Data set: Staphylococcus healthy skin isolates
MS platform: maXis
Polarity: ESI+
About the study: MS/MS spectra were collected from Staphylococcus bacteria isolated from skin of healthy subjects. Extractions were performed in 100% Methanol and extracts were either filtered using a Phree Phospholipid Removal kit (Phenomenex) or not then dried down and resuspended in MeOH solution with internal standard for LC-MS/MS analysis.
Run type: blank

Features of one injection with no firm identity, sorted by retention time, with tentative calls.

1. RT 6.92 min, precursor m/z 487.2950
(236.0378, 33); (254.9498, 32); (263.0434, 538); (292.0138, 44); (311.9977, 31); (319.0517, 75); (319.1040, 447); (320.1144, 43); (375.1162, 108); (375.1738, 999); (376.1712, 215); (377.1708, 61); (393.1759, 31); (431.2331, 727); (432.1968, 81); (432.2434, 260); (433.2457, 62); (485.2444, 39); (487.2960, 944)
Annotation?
Tentatively CC(C)(C)c1cc2c(c(C(C)(C)C)c1)OP(=O)(O)Oc1c(cc(C(C)(C)C)cc1C(C)(C)C)C2 (C29H43O4P, [M+H]+). Estimated probability 0.55.
Ranked candidates for C29H43O4P [M+H]+: CC(C)(C)c1cc2c(c(C(C)(C)C)c1)OP(=O)(O)Oc1c(cc(C(C)(C)C)cc1C(C)(C)C)C2 (55%) | COP1(=O)Oc2c(cc(C(C)(C)C)cc2C(C)(C)C)-c2cc(C(C)(C)C)cc(C(C)(C)C)c2O1 (3%) | CC(C)(C)c1cc(C(C)(C)C)c2cc1Cc1cc(c(C(C)(C)C)cc1C(C)(C)C)OP(=O)(O)O2 (3%) | something else (39%)
Peak assignments: 487.2960 C29H44O4P+ (precursor) | 431.2331 C25H36O4P+ (C4H8 lost) | 375.1738 C21H28O4P+ | 263.0434 C13H12O4P+

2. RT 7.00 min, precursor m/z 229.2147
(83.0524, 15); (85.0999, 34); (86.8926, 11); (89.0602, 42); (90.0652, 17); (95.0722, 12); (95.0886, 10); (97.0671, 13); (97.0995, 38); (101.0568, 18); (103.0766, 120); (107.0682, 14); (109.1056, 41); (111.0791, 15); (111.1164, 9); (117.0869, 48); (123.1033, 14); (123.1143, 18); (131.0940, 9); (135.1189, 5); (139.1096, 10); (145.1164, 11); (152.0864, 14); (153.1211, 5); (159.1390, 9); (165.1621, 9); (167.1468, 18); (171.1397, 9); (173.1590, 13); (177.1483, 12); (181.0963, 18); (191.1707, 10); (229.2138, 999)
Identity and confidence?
The ion is C14H29O2+.

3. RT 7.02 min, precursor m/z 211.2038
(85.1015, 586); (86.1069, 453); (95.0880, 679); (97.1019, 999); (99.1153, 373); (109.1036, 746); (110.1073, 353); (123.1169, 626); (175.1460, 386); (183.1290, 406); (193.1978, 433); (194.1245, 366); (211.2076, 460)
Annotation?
Ion formula probably C14H27O+.

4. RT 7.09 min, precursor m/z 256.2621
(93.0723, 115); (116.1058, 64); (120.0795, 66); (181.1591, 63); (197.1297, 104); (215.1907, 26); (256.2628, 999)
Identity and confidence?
Ion formula probably C16H34NO+. This scan alone may not settle the call.

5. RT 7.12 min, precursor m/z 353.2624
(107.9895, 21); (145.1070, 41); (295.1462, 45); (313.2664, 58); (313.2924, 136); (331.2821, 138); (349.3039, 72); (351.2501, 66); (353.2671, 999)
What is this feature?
Ion formula probably C19H38NaO4+. This ion alone may not settle the call.

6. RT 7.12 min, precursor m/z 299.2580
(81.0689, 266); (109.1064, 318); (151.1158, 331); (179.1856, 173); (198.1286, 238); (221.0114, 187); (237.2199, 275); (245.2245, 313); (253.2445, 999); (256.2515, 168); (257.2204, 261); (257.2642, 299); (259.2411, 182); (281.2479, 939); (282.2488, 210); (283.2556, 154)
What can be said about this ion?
Ion formula probably C18H35O3+. Some main peaks are unassigned, so the spectrum may be mixed.

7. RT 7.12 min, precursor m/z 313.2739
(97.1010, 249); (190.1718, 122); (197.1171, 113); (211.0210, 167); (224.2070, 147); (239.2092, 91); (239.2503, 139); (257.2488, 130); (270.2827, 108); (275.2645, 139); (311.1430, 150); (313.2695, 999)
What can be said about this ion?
Ion formula probably C19H37O3+. This scan alone may not settle the call.

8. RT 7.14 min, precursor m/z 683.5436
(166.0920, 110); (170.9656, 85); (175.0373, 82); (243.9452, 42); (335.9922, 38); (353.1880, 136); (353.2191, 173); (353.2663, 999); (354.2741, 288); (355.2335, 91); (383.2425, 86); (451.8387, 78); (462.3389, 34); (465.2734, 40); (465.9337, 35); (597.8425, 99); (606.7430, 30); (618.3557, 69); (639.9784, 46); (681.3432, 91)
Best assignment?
Ion formula probably C38H76NaO8+. This scan alone may not settle the call. Estimated probability 0.81.
Peak assignments: 383.2425 C19H36NaO6+ | 355.2335 C16H35O8+ | 353.2191 C16H33O8+

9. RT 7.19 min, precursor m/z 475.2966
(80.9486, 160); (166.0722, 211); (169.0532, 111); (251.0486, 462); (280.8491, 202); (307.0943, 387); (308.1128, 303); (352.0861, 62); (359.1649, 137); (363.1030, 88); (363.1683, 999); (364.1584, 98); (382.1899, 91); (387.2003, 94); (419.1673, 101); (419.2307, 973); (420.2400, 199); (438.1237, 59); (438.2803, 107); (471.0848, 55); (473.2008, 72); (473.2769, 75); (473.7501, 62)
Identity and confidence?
The ion is C28H44O4P+. This scan alone may not settle the call.

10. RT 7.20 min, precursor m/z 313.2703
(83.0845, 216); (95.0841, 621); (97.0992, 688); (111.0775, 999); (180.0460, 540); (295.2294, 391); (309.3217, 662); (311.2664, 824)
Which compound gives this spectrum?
Small ions: 97.0992 C7H13+, 83.0845 C6H11+.

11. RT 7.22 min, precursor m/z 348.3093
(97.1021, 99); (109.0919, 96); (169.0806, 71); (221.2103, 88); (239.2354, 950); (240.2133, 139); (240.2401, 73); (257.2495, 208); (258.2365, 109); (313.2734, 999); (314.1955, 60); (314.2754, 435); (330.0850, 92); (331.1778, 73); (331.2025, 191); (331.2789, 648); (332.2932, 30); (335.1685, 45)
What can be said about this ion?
Tentatively the lipid MG 16:0 (C19H38O4, [M+NH4]+). This scan alone may not settle the call. Estimated probability 0.60.
Peak assignments: 313.2734 C19H37O3+ (H2O + NH3 lost) | 257.2495 C16H33O2+ (C3H9NO2 lost) | 239.2354 C16H31O+ | 97.1021 C7H13+

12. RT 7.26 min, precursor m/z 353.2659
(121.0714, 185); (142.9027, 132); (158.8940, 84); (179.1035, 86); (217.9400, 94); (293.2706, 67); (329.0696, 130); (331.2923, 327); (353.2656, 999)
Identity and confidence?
Ion formula probably C19H38NaO4+. This ion alone may not settle the call.

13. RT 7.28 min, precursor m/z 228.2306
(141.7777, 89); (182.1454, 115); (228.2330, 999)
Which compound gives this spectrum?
Ion formula probably C14H30NO+. This scan alone may not settle the call.

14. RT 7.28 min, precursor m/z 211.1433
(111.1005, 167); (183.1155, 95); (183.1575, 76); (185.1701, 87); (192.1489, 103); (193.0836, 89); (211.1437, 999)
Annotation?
The ion is C11H19N2O2+. This scan alone may not settle the call.

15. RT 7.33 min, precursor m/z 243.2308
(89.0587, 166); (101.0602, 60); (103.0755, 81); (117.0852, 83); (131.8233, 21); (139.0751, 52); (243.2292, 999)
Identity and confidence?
Ion formula probably C15H31O2+. Estimated probability 0.65.
Ranked candidates for C15H30O2 [M+H]+: Ethyl tridecanoate, CCCCCCCCCCCCC(=O)OCC (6%) | undecyl butyrate, CCCCCCCCCCCOC(=O)CCC (6%) | decyl 2-methylbutanoate, CCCCCCCCCCOC(=O)C(C)CC (4%) | CCCC(=O)OCCCCCCCCC(C)C (in silico) (4%) | Pentadecanoic acid, CCCCCCCCCCCCCCC(=O)O (3%) | something else (77%)
Peak assignments: 243.2292 C15H31O2+ (precursor) | 103.0755 C5H11O2+ | 101.0602 C5H9O2+

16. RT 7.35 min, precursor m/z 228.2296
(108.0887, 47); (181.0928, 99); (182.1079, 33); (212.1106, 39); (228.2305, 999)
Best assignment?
The ion is C14H30NO+. This scan alone may not settle the call.
